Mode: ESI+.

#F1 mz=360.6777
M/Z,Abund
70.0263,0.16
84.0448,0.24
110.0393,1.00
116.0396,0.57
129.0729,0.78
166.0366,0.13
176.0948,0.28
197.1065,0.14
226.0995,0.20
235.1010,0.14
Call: Low-mass fragments fit 84.0448 C4H6NO+. Often a marker: 84.0448 (glutamate or glutamine fragment); isomers are possible. Observed at 1.7 min.

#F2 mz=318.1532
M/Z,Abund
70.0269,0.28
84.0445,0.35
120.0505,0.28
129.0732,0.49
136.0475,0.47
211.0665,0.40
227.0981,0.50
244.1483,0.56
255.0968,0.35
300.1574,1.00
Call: Low-mass fragments fit 84.0445 C4H6NO+. Often a marker: 84.0445 (glutamate or glutamine fragment); isomers are possible. Observed at 1.7 min.

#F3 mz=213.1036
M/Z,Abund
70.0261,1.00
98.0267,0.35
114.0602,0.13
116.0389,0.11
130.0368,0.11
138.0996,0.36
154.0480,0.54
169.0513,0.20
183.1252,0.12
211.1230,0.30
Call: Unassigned. Observed at 1.9 min.

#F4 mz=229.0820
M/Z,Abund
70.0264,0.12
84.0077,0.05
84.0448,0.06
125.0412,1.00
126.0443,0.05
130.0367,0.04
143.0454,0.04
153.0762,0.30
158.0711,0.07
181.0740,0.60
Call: Low-mass fragments fit 158.0711 C9H8N3+, 84.0448 C4H6NO+, 84.0077 C3H2NO2+. Observed at 1.9 min.

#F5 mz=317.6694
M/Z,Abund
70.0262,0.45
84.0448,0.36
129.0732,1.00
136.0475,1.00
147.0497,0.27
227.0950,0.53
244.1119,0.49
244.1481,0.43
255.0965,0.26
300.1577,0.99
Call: Low-mass fragments fit 84.0448 C4H6NO+. Often a marker: 84.0448 (glutamate or glutamine fragment); isomers are possible. Observed at 2.0 min.

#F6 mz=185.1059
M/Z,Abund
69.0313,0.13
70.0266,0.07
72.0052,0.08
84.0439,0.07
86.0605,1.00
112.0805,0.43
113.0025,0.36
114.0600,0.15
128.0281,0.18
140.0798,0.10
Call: Unknown. Observed at 2.2 min.

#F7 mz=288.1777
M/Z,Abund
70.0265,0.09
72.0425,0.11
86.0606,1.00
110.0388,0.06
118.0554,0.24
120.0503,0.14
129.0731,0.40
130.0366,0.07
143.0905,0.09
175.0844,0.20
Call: Probably not a sample metabolite as such: magnesium adduct ion, MgC11H26N3O4+. Observed at 2.2 min.

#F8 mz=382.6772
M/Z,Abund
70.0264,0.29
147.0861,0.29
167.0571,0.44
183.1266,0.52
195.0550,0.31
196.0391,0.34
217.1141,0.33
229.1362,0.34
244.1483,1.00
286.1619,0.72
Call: Unknown. Observed at 2.3 min.

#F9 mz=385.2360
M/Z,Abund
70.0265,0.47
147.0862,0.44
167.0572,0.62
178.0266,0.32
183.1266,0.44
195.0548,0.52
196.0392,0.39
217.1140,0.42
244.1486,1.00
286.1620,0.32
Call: Unknown. Observed at 2.3 min.

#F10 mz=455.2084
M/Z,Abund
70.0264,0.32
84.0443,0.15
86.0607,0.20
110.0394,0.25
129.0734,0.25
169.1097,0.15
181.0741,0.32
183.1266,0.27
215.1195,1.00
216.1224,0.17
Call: Low-mass fragments fit 84.0443 C4H6NO+. Observed at 2.4 min.

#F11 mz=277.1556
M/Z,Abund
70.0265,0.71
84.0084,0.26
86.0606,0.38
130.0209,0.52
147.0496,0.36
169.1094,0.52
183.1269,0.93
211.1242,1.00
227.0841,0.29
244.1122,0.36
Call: Low-mass fragments fit 84.0084 C3H2NO2+. Observed at 2.6 min.

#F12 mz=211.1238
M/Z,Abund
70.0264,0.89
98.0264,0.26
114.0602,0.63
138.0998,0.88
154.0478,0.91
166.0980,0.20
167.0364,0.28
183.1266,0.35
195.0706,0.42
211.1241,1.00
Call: Unassigned. Observed at 2.7 min.

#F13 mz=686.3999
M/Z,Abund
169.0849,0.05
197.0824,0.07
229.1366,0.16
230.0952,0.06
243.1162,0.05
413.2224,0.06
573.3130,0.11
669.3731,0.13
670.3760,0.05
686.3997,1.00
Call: Mass differences fit NH3 to 669.3731. Observed at 2.9 min.

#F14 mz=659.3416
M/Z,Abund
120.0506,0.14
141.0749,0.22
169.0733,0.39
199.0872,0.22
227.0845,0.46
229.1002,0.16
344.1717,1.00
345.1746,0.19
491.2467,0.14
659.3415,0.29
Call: Ion formula probably C32H47N6O9+. This spectrum alone may not be enough to confirm it. Observed at 3.0 min.
Ranked candidates for C32H46N6O9 [M+H]+: CC(N)C(=O)N1CCCC1C(=O)NC(Cc1ccccc1)C(=O)N1CCCC1C(=O)NC(CCC(=O)O)C(=O)NC(C(=O)O)C(C)C (in silico), p=15%; other, p=85%

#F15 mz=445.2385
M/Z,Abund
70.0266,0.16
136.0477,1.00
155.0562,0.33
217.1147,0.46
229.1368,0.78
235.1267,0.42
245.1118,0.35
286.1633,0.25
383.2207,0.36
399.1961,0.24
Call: Probably not a sample metabolite as such: magnesium adduct ion, MgC17H38N2O8Na+. Observed at 3.4 min.

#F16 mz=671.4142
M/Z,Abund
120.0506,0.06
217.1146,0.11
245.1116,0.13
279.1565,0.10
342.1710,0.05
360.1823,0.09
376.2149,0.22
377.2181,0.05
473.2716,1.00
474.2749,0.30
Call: Ion formula probably C35H55N6O7+. This spectrum alone may not be enough to confirm it. Observed at 3.4 min.

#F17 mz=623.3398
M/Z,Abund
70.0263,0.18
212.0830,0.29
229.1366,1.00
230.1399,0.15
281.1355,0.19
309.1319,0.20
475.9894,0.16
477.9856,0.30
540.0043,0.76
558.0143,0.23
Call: No annotation. Observed at 3.5 min.

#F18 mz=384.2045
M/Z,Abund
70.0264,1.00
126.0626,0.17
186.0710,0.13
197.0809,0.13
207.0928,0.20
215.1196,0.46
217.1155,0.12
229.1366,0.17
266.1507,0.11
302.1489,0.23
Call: No annotation. Observed at 3.5 min.

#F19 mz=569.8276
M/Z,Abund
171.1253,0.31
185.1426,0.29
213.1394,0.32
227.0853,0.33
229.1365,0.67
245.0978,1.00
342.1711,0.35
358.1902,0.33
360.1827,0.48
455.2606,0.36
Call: No annotation. Observed at 3.5 min.

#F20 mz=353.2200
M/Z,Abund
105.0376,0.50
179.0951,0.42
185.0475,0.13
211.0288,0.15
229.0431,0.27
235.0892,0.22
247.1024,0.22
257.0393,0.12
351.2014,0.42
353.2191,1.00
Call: Unknown. Observed at 3.9 min.

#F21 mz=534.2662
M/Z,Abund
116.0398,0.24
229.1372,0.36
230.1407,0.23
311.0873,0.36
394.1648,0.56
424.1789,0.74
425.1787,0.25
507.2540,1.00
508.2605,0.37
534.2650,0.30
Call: Mass differences fit HCN to 507.2540. Observed at 4.0 min.

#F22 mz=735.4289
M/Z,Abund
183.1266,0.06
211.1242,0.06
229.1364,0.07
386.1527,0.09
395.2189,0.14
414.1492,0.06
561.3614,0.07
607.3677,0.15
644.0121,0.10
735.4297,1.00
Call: No confident match or formula. Observed at 4.2 min.

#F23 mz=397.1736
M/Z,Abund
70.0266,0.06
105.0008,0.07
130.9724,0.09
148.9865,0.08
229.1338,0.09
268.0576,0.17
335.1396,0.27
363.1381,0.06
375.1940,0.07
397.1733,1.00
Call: Ion formula probably C20H26N2NaO5+. A better scan would help confirm this. Observed at 4.6 min.

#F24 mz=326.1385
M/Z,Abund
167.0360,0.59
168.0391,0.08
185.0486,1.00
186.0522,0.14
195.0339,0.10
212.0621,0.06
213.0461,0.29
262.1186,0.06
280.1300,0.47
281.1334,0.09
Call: C19H20NO4+; most likely C19H19NO4 as [M+H]+. No structure assigned. Observed at 4.6 min.

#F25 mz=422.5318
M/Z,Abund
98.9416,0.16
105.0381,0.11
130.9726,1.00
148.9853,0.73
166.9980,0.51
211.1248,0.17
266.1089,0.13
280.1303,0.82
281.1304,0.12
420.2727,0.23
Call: Likely inorganic or metal-containing ion. A better scan would help confirm this. Observed at 4.7 min.

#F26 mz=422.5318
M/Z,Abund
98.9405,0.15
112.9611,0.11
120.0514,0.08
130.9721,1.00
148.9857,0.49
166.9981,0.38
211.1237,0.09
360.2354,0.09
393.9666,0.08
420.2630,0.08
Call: Likely inorganic or metal-containing ion. Observed at 5.1 min.

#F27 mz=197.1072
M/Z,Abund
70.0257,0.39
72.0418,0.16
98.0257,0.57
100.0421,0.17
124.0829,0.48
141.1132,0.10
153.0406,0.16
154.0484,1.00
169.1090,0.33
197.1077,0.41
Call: No annotation. Observed at 5.5 min.

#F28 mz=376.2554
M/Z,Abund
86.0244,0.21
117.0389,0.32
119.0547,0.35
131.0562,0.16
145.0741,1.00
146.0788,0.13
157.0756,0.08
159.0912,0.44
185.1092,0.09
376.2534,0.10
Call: Low-mass fragments fit 159.0912 C10H11N2+, 157.0756 C10H9N2+. Often a marker: 159.0912 (tryptophan immonium); isomers are possible. Observed at 5.7 min.

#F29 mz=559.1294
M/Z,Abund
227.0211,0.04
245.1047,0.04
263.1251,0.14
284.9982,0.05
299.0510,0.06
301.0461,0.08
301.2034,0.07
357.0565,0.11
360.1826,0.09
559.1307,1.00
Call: Ion formula probably C26H25ClN6NaO3S+. A better scan would help confirm this. Observed at 6.2 min.
Ranked candidates for C26H25ClN6O3S [M+Na]+: N#CCCN(C1CCCC1)S(=O)(=O)c1ccc(Nc2ncc3c(n2)-c2ccc(Cl)cc2NC(=O)C3)cc1, p=8%; [C-]#[N+]CCN(C1CCCC1)S(=O)(=O)c1ccc(Nc2ncc3c(n2)-c2ccc(Cl)cc2NC(=O)C3)cc1, p=3%; other, p=89%

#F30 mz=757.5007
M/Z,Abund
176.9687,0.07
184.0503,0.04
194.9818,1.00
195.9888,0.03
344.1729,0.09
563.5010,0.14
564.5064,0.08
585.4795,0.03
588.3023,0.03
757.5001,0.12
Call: Ion formula probably C39H75NaO10P+. Observed at 6.5 min.

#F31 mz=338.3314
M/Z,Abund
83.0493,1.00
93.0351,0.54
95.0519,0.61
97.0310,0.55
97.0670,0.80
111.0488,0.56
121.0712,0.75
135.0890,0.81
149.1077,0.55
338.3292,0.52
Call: Low-mass fragments fit 83.0493 C5H7O+. Observed at 6.8 min.

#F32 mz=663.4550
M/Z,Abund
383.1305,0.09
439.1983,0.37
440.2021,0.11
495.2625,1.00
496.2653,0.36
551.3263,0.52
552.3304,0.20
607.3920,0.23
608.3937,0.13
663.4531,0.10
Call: Mass differences fit C4H8 to 607.3920. The ion is C42H64O4P+. A better scan would help confirm this. Observed at 7.2 min.

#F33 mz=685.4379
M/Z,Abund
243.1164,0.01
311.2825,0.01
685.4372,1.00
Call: Ion formula probably C37H67O7P2+. A better scan would help confirm this. Observed at 7.3 min.

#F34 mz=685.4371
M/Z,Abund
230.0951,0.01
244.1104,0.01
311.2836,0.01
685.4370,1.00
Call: Ion formula probably C37H67O7P2+. A better scan would help confirm this. Observed at 7.3 min.

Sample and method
Study organism: Skin microbe isolates
Instrument: impact HD
Preparation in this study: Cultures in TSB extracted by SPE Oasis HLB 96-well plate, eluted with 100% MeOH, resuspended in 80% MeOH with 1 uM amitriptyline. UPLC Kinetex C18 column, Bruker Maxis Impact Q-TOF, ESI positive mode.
Extract: SPE HLB, 100% MeOH elution
Material: culture extract of skin isolate
Medium: TSB
Setting: human skin isolate
Project: Human Skin Microbiome Isolates
Repository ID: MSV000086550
